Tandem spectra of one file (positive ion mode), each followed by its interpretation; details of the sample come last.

{"title": "S1", "precMz": 211.1694, "energy": 27.5, "peaks": [[55.0551, 1820, "C4H7+"], [67.0551, 3140, "C5H7+"], [69.0707, 2130, "C5H9+"], [81.0706, 3540, "C6H9+"], [93.0704, 2271, "C7H9+"], [95.0861, 4771, "C7H11+"], [99.0810, 9932, "C6H11O+"], [105.0704, 2180, "C8H9+"], [107.0860, 3340, "C8H11+"], [109.1016, 10000, "C8H13+"], [119.0859, 3689], [121.1015, 2100, "C9H13+"], [133.1013, 2810, "C10H13+"], [135.1170, 5942, "C10H15+"], [137.0962, 2000, "C9H13O+"], [167.0705, 2250], [175.1482, 2949, "C13H19+"], [193.1588, 2260, "C13H21O+"]]}
-> Ion C13H23O2+, likely [M+H]+ of C13H22O2; structure open. (p = 0.81).

{"title": "S2", "precMz": 209.1173, "energy": 27.5, "peaks": [[67.0550, 1160, "C5H7+"], [69.0707, 1180, "C5H9+"], [71.0499, 2330, "C4H7O+"], [79.0549, 3550, "C6H7+"], [91.0548, 2300, "C7H7+"], [93.0704, 3899, "C7H9+"], [105.0703, 2400, "C8H9+"], [107.0496, 1920, "C7H7O+"], [107.0860, 4590, "C8H11+"], [121.0651, 3411, "C8H9O+"], [121.1014, 2571, "C9H13+"], [131.0857, 10000, "C10H11+"], [145.1012, 4150, "C11H13+"], [149.0962, 9170, "C10H13O+"], [163.1118, 3110, "C11H15O+"], [167.1066, 1190, "C10H15O2+"], [191.1068, 4819, "C12H15O2+"], [209.1174, 7842, "precursor"]]}
-> Tentatively 12-hydroxyjasmonic acid, O=C(O)CC1CCC(=O)C1CC=CCCO or a related isomer (C12H18O4, [M+H-H2O]+). (p = 0.65).
Possible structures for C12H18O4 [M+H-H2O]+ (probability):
  12-hydroxyjasmonic acid, O=C(O)CC1CCC(=O)C1CC=CCCO (0.23)
  4'-hydroxyjasmonic acid, CC(O)C=CCC1C(=O)CCC1CC(=O)O (0.06)
  none of these (0.71)

{"title": "S3", "precMz": 209.1173, "energy": 27.5, "peaks": [[55.0551, 1630, "C4H7+"], [71.0499, 2290, "C4H7O+"], [79.0549, 4070, "C6H7+"], [83.0498, 3069, "C5H7O+"], [91.0548, 2410, "C7H7+"], [93.0705, 3760, "C7H9+"], [95.0497, 2209, "C6H7O+"], [105.0703, 2749, "C8H9+"], [107.0860, 5078, "C8H11+"], [109.0652, 4021, "C7H9O+"], [121.0650, 3879, "C8H9O+"], [121.1014, 3110, "C9H13+"], [131.0857, 10000, "C10H11+"], [145.1012, 3879, "C11H13+"], [149.0962, 7412, "C10H13O+"], [163.1118, 3010, "C11H15O+"], [191.1067, 4280, "C12H15O2+"], [209.1173, 8018, "precursor"]]}
-> Tentatively 12-hydroxyjasmonic acid, O=C(O)CC1CCC(=O)C1CC=CCCO or a related isomer (C12H18O4, [M+H-H2O]+). (p = 0.64).
Possible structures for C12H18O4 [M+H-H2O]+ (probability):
  12-hydroxyjasmonic acid, O=C(O)CC1CCC(=O)C1CC=CCCO (0.23)
  4'-hydroxyjasmonic acid, CC(O)C=CCC1C(=O)CCC1CC(=O)O (0.06)
  none of these (0.71)

{"title": "S4", "precMz": 213.1484, "energy": 27.5, "peaks": [[55.0551, 3130, "C4H7+"], [56.9656, 10000], [67.0551, 7202, "C5H7+"], [69.0707, 3621, "C5H9+"], [79.0549, 3330, "C6H7+"], [81.0705, 9668, "C6H9+"], [83.0862, 2170, "C6H11+"], [91.0549, 1890, "C7H7+"], [93.0704, 6611, "C7H9+"], [95.0861, 3130, "C7H11+"], [97.0652, 1680, "C6H9O+"], [107.0859, 3140, "C8H11+"], [121.1014, 1820, "C9H13+"], [135.1175, 1680, "C10H15+"], [149.1326, 4751, "C11H17+"], [157.1010, 1970], [176.0962, 2350], [185.1013, 1740]]}
-> The ion is C12H21O3+. (p = 1.00).

{"title": "S5", "precMz": 211.0963, "energy": 27.5, "peaks": [[57.0707, 10000, "C4H9+"], [67.0187, 600, "C4H3O+"], [81.0342, 570, "C5H5O+"], [85.0654, 6011, "C5H9O+"], [109.0287, 820, "C6H5O2+"], [127.0391, 2290, "C6H7O3+"], [211.0964, 3840, "precursor"]]}
-> Ion C11H15O4+, likely [M+H]+ of C11H14O4; structure open. (p = 0.84).
Possible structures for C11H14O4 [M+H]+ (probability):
  4-Hydroxy-6-(4-methyl-2-oxopentyl)-2H-pyran-2-one, CC(C)CC(=O)Cc1cc(O)cc(=O)o1 (0.10)
  none of these (0.90)

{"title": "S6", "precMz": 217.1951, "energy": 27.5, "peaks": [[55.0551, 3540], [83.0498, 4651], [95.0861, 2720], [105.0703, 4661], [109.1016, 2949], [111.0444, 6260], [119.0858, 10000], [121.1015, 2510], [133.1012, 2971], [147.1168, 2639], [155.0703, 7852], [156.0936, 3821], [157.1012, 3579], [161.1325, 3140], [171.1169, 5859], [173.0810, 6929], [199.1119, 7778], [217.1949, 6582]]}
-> Best ion formula, uncertain: C16H25+. This spectrum alone may not be enough to confirm it.

{"title": "S7", "precMz": 211.0966, "energy": 27.5, "peaks": [[56.9656, 930], [81.0706, 1020, "C6H9+"], [85.0291, 1910, "C4H5O2+"], [91.0548, 1840, "C7H7+"], [93.0705, 1420, "C7H9+"], [99.0809, 940, "C6H11O+"], [105.0704, 1390, "C8H9+"], [109.1019, 910, "C8H13+"], [121.0651, 1750, "C8H9O+"], [123.0444, 1030, "C7H7O2+"], [137.0598, 8730, "C8H9O2+"], [149.0598, 2639, "C9H9O2+"], [167.0705, 10000, "C9H11O3+"], [169.1013, 1400], [179.0702, 930, "C10H11O3+"], [181.0862, 3301, "C10H13O3+"], [196.1250, 1150], [211.0964, 2020, "precursor"]]}
-> Best ion formula, uncertain: C11H15O4+. This spectrum alone may not be enough to confirm it. (p = 0.81).

{"title": "S8", "precMz": 211.0965, "energy": 27.5, "peaks": [[81.0706, 1100, "C6H9+"], [91.0548, 1290, "C7H7+"], [93.0705, 1300, "C7H9+"], [95.0497, 2549, "C6H7O+"], [95.0861, 970, "C7H11+"], [99.0809, 640, "C6H11O+"], [103.0548, 790, "C8H7+"], [109.1016, 1190, "C8H13+"], [121.0651, 1820, "C8H9O+"], [123.0443, 940, "C7H7O2+"], [123.1171, 3589, "C9H15+"], [137.0598, 2900, "C8H9O2+"], [137.0962, 1130, "C9H13O+"], [149.0598, 2839, "C9H9O2+"], [167.0705, 10000, "C9H11O3+"], [179.1067, 1840], [181.0861, 3459, "C10H13O3+"], [211.0964, 1060, "precursor"]]}
-> Best ion formula, uncertain: C11H15O4+. This spectrum alone may not be enough to confirm it. (p = 0.84).
Possible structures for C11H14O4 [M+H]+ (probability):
  3-(4-hydroxy-3,5-dimethoxyphenyl)propanal, COc1cc(CCC=O)cc(OC)c1O (0.11)
  none of these (0.89)

{"title": "S9", "precMz": 215.1644, "energy": 27.5, "peaks": [[55.0551, 2510, "C4H7+"], [67.0551, 3120, "C5H7+"], [69.0707, 2520, "C5H9+"], [81.0706, 7549, "C6H9+"], [83.0862, 1930, "C6H11+"], [85.0654, 2070, "C5H9O+"], [91.0549, 2350, "C7H7+"], [93.0705, 2371, "C7H9+"], [95.0861, 10000, "C7H11+"], [97.0654, 2419, "C6H9O+"], [105.0704, 2859, "C8H9+"], [119.0858, 4719, "C9H11+"], [133.1014, 3000, "C10H13+"], [135.1172, 1930, "C10H15+"], [137.1326, 1899, "C10H17+"], [161.1327, 7979, "C12H17+"], [173.0235, 3960], [179.1432, 4070, "C12H19O+"]]}
-> Ion C12H23O3+, likely [M+H]+ of C12H22O3; structure open. (p = 0.85).

{"title": "S10", "precMz": 211.1693, "energy": 27.5, "peaks": [[55.0552, 3950, "C4H7+"], [67.0551, 3960, "C5H7+"], [81.0706, 7349, "C6H9+"], [93.0705, 5571, "C7H9+"], [95.0861, 8960, "C7H11+"], [99.0810, 4900, "C6H11O+"], [105.0704, 4390, "C8H9+"], [107.0860, 6279, "C8H11+"], [109.1016, 7900, "C8H13+"], [119.0859, 7422], [123.0443, 4089], [133.1015, 5278, "C10H13+"], [135.1170, 8521, "C10H15+"], [167.0707, 4641], [175.1483, 10000, "C13H19+"], [179.0706, 9819], [193.1590, 6919, "C13H21O+"], [211.1693, 8140, "precursor"]]}
-> Ion C13H23O2+, likely [M+H]+ of C13H22O2; structure open. (p = 0.80).

{"title": "S11", "precMz": 209.1173, "energy": 27.5, "peaks": [[79.0549, 4761, "C6H7+"], [91.0548, 5122, "C7H7+"], [93.0704, 6040, "C7H9+"], [95.0497, 3430, "C6H7O+"], [105.0703, 3501, "C8H9+"], [107.0860, 7129, "C8H11+"], [109.0652, 3359, "C7H9O+"], [121.0651, 6460, "C8H9O+"], [121.1014, 4690, "C9H13+"], [131.0857, 9189, "C10H11+"], [145.1012, 4851, "C11H13+"], [149.0599, 5708, "C9H9O2+"], [149.0962, 10000, "C10H13O+"], [163.1120, 3369, "C11H15O+"], [177.0547, 3730], [191.1067, 5679, "C12H15O2+"], [191.1430, 3010], [209.1173, 7959, "precursor"]]}
-> Tentatively 12-hydroxyjasmonic acid, O=C(O)CC1CCC(=O)C1CC=CCCO or a related isomer (C12H18O4, [M+H-H2O]+). (p = 0.62).
Possible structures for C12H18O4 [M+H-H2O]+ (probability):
  12-hydroxyjasmonic acid, O=C(O)CC1CCC(=O)C1CC=CCCO (0.22)
  4'-hydroxyjasmonic acid, CC(O)C=CCC1C(=O)CCC1CC(=O)O (0.06)
  none of these (0.72)

{"title": "S12", "precMz": 198.1237, "energy": 27.5, "peaks": [[60.0816, 2469, "C3H10N+"], [68.0502, 630, "C4H6N+"], [95.0609, 10000, "C5H7N2+"], [100.0248, 440], [118.0352, 380], [121.0346, 330], [154.1339, 3091, "C8H16N3+"], [170.0299, 500], [198.1239, 1020, "precursor"]]}
-> Tentatively Hercynine, C[N+](C)(C)C(Cc1cnc[nH]1)C(=O)[O-] (C9H15N3O2, [M+H]+). Class: Carboxylic acids and derivatives. (p = 0.70).
Possible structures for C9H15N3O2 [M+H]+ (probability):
  Hercynine, C[N+](C)(C)C(Cc1cnc[nH]1)C(=O)[O-] (0.70)
  none of these (0.30)

{"title": "S13", "precMz": 198.1238, "energy": 27.5, "peaks": [[56.9657, 430], [60.0817, 2529, "C3H10N+ protonated trimethylamine"], [68.0503, 590, "C4H6N+"], [95.0609, 10000, "C5H7N2+"], [154.1340, 3359, "C8H16N3+"], [174.9915, 320], [193.0022, 700], [198.1240, 1150, "precursor"]]}
-> Likely Hercynine, C[N+](C)(C)C(Cc1cnc[nH]1)C(=O)[O-] (C9H15N3O2, [M+H]+). Class: Carboxylic acids and derivatives. (p = 0.70).
Possible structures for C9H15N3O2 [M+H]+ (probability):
  Hercynine, C[N+](C)(C)C(Cc1cnc[nH]1)C(=O)[O-] (0.70)
  none of these (0.30)

{"title": "S14", "precMz": 211.1693, "energy": 27.5, "peaks": [[55.0551, 1680, "C4H7+"], [67.0551, 3689, "C5H7+"], [69.0707, 1840, "C5H9+"], [81.0706, 3459, "C6H9+"], [83.0498, 1510, "C5H7O+"], [93.0705, 1400, "C7H9+"], [95.0861, 6089, "C7H11+"], [107.0860, 2240, "C8H11+"], [109.0654, 1290, "C7H9O+"], [109.1016, 10000, "C8H13+"], [119.0859, 2500], [133.1014, 2100, "C10H13+"], [135.1170, 6328, "C10H15+"], [137.0963, 1680, "C9H13O+"], [167.0705, 1660], [175.1483, 2791, "C13H19+"], [193.1589, 2571, "C13H21O+"], [211.1689, 1801, "precursor"]]}
-> Ion C13H23O2+, likely [M+H]+ of C13H22O2; structure open. (p = 0.82).

{"title": "S15", "precMz": 209.1537, "energy": 27.5, "peaks": [[55.0551, 2010, "C4H7+"], [83.0498, 2000, "C5H7O+"], [93.0704, 1670, "C7H9+"], [95.0497, 4509, "C6H7O+"], [107.0860, 2321, "C8H11+"], [109.0652, 6748, "C7H9O+"], [109.1016, 1670, "C8H13+"], [121.1015, 1620, "C9H13+"], [133.1013, 1560, "C10H13+"], [135.0806, 1820, "C9H11O+"], [153.0910, 1840, "C9H13O2+"], [163.0279, 10000], [167.1431, 1890, "C11H19O+"], [181.0384, 7451], [186.0438, 3030], [191.1432, 1930, "C13H19O+"], [204.0542, 1510], [209.1539, 4470, "precursor"]]}
-> The ion is C13H21O2+. (p = 1.00).
Possible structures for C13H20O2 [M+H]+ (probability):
  CC(=O)C=CC12OC1(C)CCCC2(C)C (0.33)
  CC1CC=C2C(C)(C)CC(=O)CC2(C)O1 (0.08)
  CC(C)C12CCC(=O)C=C1CCCC2O (0.05)
  none of these (0.54)

{"title": "S16", "precMz": 209.1536, "energy": 27.5, "peaks": [[79.0549, 2891, "C6H7+"], [91.0549, 5269, "C7H7+"], [93.0704, 4890, "C7H9+"], [95.0497, 4880, "C6H7O+"], [97.0654, 3169, "C6H9O+"], [106.0417, 6870, "C7H6O+•"], [107.0860, 5410, "C8H11+"], [109.0652, 4541, "C7H9O+"], [121.0652, 9170, "C8H9O+"], [121.1015, 3420, "C9H13+"], [125.0599, 2910, "C7H9O2+"], [149.0599, 10000], [149.0962, 9111, "C10H13O+"], [151.1118, 3130, "C10H15O+"], [153.0911, 3660, "C9H13O2+"], [177.0548, 5171], [191.1433, 3521, "C13H19O+"], [209.1537, 9209, "precursor"]]}
-> Ion C13H21O2+, likely [M+H]+ of C13H20O2; structure open. (p = 0.81).
Possible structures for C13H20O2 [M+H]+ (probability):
  CC(=O)C=CC12OC1(C)CCCC2(C)C (0.10)
  hydroxy-beta-ionone, CC(=O)C=CC1=C(C)CC(O)CC1(C)C (0.06)
  none of these (0.84)

{"title": "S17", "precMz": 211.1694, "energy": 27.5, "peaks": [[55.0551, 1300, "C4H7+"], [67.0551, 2900, "C5H7+"], [69.0343, 1200, "C4H5O+"], [69.0707, 1420, "C5H9+"], [81.0706, 2610, "C6H9+"], [93.0706, 1250, "C7H9+"], [95.0861, 3640, "C7H11+"], [107.0860, 2350, "C8H11+"], [109.1016, 10000, "C8H13+"], [119.0859, 2681], [123.0807, 1450, "C8H11O+"], [133.1014, 1970, "C10H13+"], [135.1170, 6709, "C10H15+"], [137.0963, 2030, "C9H13O+"], [151.1485, 1260, "C11H19+"], [167.0707, 1379], [175.1486, 2520, "C13H19+"], [193.1591, 2140, "C13H21O+"]]}
-> Ion C13H23O2+, likely [M+H]+ of C13H22O2; structure open. (p = 0.83).

{"title": "S18", "precMz": 215.1644, "energy": 27.5, "peaks": [[55.0551, 2771, "C4H7+"], [67.0551, 3110, "C5H7+"], [69.0708, 3230, "C5H9+"], [81.0706, 7339, "C6H9+"], [85.0655, 1810, "C5H9O+"], [91.0550, 2090, "C7H7+"], [93.0704, 2220, "C7H9+"], [95.0862, 10000, "C7H11+"], [97.0654, 2280, "C6H9O+"], [105.0704, 2820, "C8H9+"], [119.0859, 4590, "C9H11+"], [133.1014, 3420, "C10H13+"], [137.1328, 1949, "C10H17+"], [150.9691, 1970], [161.0238, 1720], [161.1328, 7402, "C12H17+"], [173.0236, 6470], [179.1430, 3291, "C12H19O+"]]}
-> Ion C12H23O3+, likely [M+H]+ of C12H22O3; structure open. (p = 0.84).

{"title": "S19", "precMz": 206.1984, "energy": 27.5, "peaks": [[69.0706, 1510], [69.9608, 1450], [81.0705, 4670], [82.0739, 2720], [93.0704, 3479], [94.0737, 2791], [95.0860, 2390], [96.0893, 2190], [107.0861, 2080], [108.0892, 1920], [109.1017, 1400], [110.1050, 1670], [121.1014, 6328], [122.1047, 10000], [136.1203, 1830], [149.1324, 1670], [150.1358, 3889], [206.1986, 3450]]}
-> Precursor loses C4H8 to 150.1358.

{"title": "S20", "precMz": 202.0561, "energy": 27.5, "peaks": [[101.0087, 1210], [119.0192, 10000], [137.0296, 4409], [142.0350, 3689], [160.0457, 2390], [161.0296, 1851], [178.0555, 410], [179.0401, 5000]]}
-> Precursor loses C2H2O to 160.0457, C2H4O2 to 142.0350.

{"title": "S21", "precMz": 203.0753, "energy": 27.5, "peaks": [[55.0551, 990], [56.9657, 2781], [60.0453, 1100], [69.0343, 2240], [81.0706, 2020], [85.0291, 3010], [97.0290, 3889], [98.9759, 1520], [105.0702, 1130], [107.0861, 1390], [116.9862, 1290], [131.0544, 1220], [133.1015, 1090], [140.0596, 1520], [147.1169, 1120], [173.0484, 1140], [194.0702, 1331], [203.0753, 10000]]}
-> By mass alone: 107.0861 C8H11+, 97.0290 C5H5O2+, 85.0291 C4H5O2+, 81.0706 C6H9+.

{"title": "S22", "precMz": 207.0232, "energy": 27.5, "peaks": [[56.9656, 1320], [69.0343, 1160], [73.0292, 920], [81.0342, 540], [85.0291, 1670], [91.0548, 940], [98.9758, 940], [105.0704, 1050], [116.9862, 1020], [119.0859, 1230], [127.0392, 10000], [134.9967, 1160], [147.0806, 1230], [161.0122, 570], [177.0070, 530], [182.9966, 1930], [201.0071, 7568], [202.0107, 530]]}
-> By mass alone: 91.0548 C7H7+, 81.0342 C5H5O+.

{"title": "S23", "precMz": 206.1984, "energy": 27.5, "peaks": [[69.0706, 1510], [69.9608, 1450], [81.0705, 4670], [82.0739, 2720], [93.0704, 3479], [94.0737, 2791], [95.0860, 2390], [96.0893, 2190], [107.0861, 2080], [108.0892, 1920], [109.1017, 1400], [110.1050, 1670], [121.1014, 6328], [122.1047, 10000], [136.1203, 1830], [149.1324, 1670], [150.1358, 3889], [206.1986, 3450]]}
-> Precursor loses C4H8 to 150.1358.

{"title": "S24", "precMz": 209.1172, "energy": 27.5, "peaks": [[69.0707, 1510, "C5H9+"], [71.0499, 2371, "C4H7O+"], [79.0549, 4951, "C6H7+"], [83.0498, 1310, "C5H7O+"], [91.0548, 3000, "C7H7+"], [93.0704, 4341, "C7H9+"], [95.0497, 1490, "C6H7O+"], [105.0703, 2781, "C8H9+"], [107.0495, 2061, "C7H7O+"], [107.0860, 5361, "C8H11+"], [121.0651, 3960, "C8H9O+"], [121.1015, 2639, "C9H13+"], [131.0857, 10000, "C10H11+"], [145.1013, 4109, "C11H13+"], [149.0962, 8940, "C10H13O+"], [163.1119, 3250, "C11H15O+"], [191.1068, 3921, "C12H15O2+"], [209.1173, 8018, "precursor"]]}
-> Tentatively 12-hydroxyjasmonic acid, O=C(O)CC1CCC(=O)C1CC=CCCO or a related isomer (C12H18O4, [M+H-H2O]+). (p = 0.64).
Possible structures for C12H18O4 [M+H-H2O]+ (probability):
  12-hydroxyjasmonic acid, O=C(O)CC1CCC(=O)C1CC=CCCO (0.23)
  4'-hydroxyjasmonic acid, CC(O)C=CCC1C(=O)CCC1CC(=O)O (0.06)
  none of these (0.71)

{"title": "S25", "precMz": 215.1643, "energy": 27.5, "peaks": [[55.0551, 2220, "C4H7+"], [67.0550, 2981, "C5H7+"], [69.0707, 2720, "C5H9+"], [81.0706, 7720, "C6H9+"], [83.0862, 2040, "C6H11+"], [85.0655, 2209, "C5H9O+"], [91.0548, 1740, "C7H7+"], [93.0704, 1860, "C7H9+"], [95.0861, 10000, "C7H11+"], [97.0654, 2120, "C6H9O+"], [105.0703, 2639, "C8H9+"], [119.0858, 4009, "C9H11+"], [133.1013, 2539, "C10H13+"], [135.1169, 1930, "C10H15+"], [137.1324, 1760, "C10H17+"], [161.1326, 8330, "C12H17+"], [179.1431, 4951, "C12H19O+"], [197.1530, 2220]]}
-> Ion C12H23O3+, likely [M+H]+ of C12H22O3; structure open. (p = 0.86).

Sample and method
Species named by the depositors: Solidago canadensis
Instrument: Q Exactive
Project: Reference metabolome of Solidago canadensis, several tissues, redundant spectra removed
